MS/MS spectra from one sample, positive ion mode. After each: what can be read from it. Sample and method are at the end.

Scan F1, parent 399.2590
[70.064, 346] = C4H8N+; [72.081, 107] = C4H10N+; [86.097, 184] = C5H12N+; [115.959, 60]; [116.071, 129] = C5H10NO2+; [120.082, 103]; [133.968, 66]; [136.075, 110] = C8H10NO+;
[173.097, 66] = C12H13O+; [175.120, 176] = C6H15N4O2+; [185.164, 193] = C10H21N2O+; [187.107, 1000] = C8H15N2O3+; [188.109, 170]; [273.124, 78]
C19H35N4O5+; most likely C19H34N4O5 as [M+H]+. No structure assigned. (p = 0.77). Observed at 2.6 min.
Chance of each structure for C19H34N4O5 [M+H]+: CCC(C)C(NC(=O)C(N)C(C)C)C(=O)N1CCCC1C(=O)NC(C)C(=O)O (in silico), p=0.07; CC(C)CC(N)C(=O)NC(C(=O)N1CCCC1C(=O)NC(C)C(=O)O)C(C)C (in silico), p=0.05; CCC(C)C(N)C(=O)NC(C(=O)N1CCCC1C(=O)NC(C)C(=O)O)C(C)C (in silico), p=0.03; CC(C)CC(NC(=O)C(N)C(C)C)C(=O)N1CCCC1C(=O)NC(C)C(=O)O (in silico), p=0.03; something else, p=0.82

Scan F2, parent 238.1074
[84.081, 69] = C5H10N+; [91.055, 189]; [95.048, 57]; [103.056, 53]; [107.050, 99] = C7H7O+ hydroxybenzyl; [109.066, 58]; [119.049, 218] = C8H7O+; [121.065, 72] = C8H9O+;
[123.044, 352] = C7H7O2+; [136.076, 1000] = C8H10NO+ tyrosine immonium; [137.078, 146]; [147.044, 91] = C9H7O2+; [162.056, 51] = C9H8NO2+; [165.053, 168]
[M+H]+ of C12H15NO4, probably 3-(4-hydroxyphenyl)-2-(propanoylamino)propanoic acid, CCC(=O)NC(Cc1ccc(O)cc1)C(=O)O. (p = 0.80). Observed at 2.7 min.
Chance of each structure for C12H15NO4 [M+H]+: 3-(4-hydroxyphenyl)-2-(propanoylamino)propanoic acid, CCC(=O)NC(Cc1ccc(O)cc1)C(=O)O, p=0.80; something else, p=0.20

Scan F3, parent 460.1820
[70.065, 33]; [86.098, 48]; [120.082, 35]; [136.077, 45]; [137.060, 741] = C8H9O2+; [138.065, 78]; [145.028, 55] = C9H5O2+; [177.054, 282] = C10H9O3+;
[178.061, 64]; [179.070, 1000] = C10H11O3+; [180.074, 144]; [197.106, 32]; [311.113, 38]; [331.126, 31]
Best ion formula, uncertain: C20H30NO11+. (p = 0.80). Observed at 2.8 min.

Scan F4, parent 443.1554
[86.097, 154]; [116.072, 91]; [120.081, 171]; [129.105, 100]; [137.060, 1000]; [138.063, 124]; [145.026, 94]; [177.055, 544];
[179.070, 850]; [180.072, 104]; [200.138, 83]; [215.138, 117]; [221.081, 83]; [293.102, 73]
Small ions: 120.081 C8H10N+, 86.097 C5H12N+. Often a marker: 120.081 (phenylalanine immonium), 86.097 (leucine or isoleucine immonium); isomers are possible. No formula scored well. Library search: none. Observed at 3.1 min.

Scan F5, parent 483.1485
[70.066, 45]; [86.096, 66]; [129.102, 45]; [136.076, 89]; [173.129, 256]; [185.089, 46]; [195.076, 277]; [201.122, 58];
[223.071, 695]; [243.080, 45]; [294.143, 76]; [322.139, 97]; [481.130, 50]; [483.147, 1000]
Small ions: 173.129 C8H17N2O2+, 136.076 C8H10NO+, 129.102 C6H13N2O+, 86.096 C5H12N+. No formula scored well. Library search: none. Observed at 3.1 min.

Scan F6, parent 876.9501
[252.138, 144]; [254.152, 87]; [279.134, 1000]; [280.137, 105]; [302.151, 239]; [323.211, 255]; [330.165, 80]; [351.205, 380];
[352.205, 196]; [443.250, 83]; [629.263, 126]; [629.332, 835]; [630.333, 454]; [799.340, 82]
No formula scored well. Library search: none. Observed at 4.1 min.

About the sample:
Sample origin: Acinonyx jubatus
MS platform: maXis
Material: feces
Health: healthy
Treatment: Special Beef diet
Study: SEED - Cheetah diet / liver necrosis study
